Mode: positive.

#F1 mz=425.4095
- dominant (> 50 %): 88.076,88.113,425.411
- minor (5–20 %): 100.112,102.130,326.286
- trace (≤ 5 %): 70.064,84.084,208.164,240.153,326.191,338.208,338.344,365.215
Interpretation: Small ions: 100.112 C6H14N+, 88.113 C5H14N+, 88.076 C4H10NO+. Formula candidates: C26H53N2O2+ 0.62. Top candidate: [M+H]+ of C26H52N2O2. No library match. Retention 4.5 min.

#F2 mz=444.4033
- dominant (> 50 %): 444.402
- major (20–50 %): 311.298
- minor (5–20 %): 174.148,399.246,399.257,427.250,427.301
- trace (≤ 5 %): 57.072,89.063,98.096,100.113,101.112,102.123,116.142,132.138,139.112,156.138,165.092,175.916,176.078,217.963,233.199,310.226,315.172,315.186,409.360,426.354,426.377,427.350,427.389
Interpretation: Tentative composition C26H54NO4+. A better scan would help confirm this. Retention 4.4 min.

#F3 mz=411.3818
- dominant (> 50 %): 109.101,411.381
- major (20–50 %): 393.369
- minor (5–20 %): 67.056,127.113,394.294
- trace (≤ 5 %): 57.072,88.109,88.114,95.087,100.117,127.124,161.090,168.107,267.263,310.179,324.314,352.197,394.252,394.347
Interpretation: Tentative composition C26H51O3+. A better scan would help confirm this. Retention 4.6 min.

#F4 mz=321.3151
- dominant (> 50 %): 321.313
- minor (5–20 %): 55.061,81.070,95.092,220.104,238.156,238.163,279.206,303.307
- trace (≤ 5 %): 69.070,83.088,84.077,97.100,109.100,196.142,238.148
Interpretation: Tentative composition C22H41O+. A better scan would help confirm this. Retention 4.5 min.

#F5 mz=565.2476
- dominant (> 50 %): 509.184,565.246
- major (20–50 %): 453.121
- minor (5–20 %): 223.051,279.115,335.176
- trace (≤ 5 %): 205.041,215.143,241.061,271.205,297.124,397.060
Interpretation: Losses from the precursor: C4H8 to 509.184. Fragment formulas: 509.184 C25H35O7P2+, 453.121 C21H27O7P2+, 279.115 C15H20O3P+, 223.051 C11H12O3P+. Tentative composition C29H43O7P2+. Retention 4.6 min.

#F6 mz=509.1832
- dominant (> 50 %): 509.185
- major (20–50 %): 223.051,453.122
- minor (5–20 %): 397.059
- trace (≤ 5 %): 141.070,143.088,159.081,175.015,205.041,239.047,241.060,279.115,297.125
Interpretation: Reads as metal adduct ion. Retention 4.7 min.

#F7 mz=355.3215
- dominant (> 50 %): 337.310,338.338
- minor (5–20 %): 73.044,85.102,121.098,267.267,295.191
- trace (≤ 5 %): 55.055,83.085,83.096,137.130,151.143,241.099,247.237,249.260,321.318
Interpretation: Losses from the precursor: H2O to 337.310. Tentative composition C22H43O3+. A better scan would help confirm this. Retention 4.6 min.
Ranked candidates for C22H42O3 [M+H]+: 3-hexyl-4-hydroxy-6-undecyloxan-2-one, CCCCCCCCCCCC1CC(O)C(CCCCCC)C(=O)O1 0.15; 4-oxo-docosanoic acid, CCCCCCCCCCCCCCCCCCC(=O)CCC(=O)O 0.05; 10-oxo-docosanoic acid, CCCCCCCCCCCCC(=O)CCCCCCCCC(=O)O 0.04; other 0.76

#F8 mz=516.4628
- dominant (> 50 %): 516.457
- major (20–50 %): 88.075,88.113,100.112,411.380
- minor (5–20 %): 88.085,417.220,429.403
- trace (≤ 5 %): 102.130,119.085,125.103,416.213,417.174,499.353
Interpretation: Small ions: 119.085 C9H11+, 100.112 C6H14N+. No confident formula. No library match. Retention 4.5 min.

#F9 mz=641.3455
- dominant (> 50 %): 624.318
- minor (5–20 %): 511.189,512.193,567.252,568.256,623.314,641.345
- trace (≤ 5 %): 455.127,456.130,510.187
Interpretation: Losses from the precursor: NH3 to 624.318. Formula candidates: C39H46N4NaO3+ 0.12. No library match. Retention 4.7 min.

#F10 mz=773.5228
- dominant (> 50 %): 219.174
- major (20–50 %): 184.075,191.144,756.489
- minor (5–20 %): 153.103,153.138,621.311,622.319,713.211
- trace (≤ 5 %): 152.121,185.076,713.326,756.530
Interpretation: Small ions: 153.138 C9H17N2+, 153.103 C8H13N2O+. No confident formula. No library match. Retention 4.7 min.

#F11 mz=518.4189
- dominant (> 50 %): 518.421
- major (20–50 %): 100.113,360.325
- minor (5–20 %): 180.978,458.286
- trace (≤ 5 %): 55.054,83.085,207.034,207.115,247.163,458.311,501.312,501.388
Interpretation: Small ions: 100.113 C6H14N+, 83.085 C6H11+. No confident formula. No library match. Retention 4.4 min.

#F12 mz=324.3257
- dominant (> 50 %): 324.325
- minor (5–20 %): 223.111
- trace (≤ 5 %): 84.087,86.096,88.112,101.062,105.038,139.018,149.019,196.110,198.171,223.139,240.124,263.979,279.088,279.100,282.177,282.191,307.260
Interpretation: Small ions: 88.112 C5H14N+, 86.096 C5H12N+. No confident formula. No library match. Retention 4.4 min.

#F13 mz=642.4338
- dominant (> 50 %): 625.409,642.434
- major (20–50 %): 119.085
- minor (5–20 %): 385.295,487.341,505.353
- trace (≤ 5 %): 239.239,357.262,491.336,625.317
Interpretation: Losses from the precursor: NH3 to 625.409. Small ions: 119.085 C9H11+. Formula candidates: C38H60NO7+ 0.35. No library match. Retention 4.6 min.

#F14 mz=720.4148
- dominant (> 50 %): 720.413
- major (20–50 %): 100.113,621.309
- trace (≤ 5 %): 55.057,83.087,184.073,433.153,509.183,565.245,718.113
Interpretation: Small ions: 100.113 C6H14N+. Formula candidates: C39H62NO9S+ 0.19. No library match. Retention 4.7 min.

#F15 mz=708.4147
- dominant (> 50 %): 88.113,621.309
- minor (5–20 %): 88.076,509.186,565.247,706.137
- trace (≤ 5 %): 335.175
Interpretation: Small ions: 88.113 C5H14N+, 88.076 C4H10NO+. Formula candidates: C34H62NO14+ 0.12. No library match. Retention 4.7 min.

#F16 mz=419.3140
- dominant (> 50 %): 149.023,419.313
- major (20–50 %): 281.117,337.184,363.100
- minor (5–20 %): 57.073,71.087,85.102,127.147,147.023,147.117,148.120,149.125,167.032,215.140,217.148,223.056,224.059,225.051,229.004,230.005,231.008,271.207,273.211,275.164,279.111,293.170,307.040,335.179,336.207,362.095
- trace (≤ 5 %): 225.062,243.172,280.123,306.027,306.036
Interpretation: Likely formula C26H42O4 ([M+H]+, ion C26H43O4+). Retention 4.6 min.

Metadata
Organism: Homo sapiens
Study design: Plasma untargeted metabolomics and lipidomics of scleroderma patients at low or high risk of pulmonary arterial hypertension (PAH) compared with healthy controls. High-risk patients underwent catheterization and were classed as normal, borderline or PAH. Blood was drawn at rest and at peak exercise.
Clinical group: scleroderma, high risk, normal pulmonary pressures
Treatment: peak exercise
Method: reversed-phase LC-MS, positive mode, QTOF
Material: plasma
Data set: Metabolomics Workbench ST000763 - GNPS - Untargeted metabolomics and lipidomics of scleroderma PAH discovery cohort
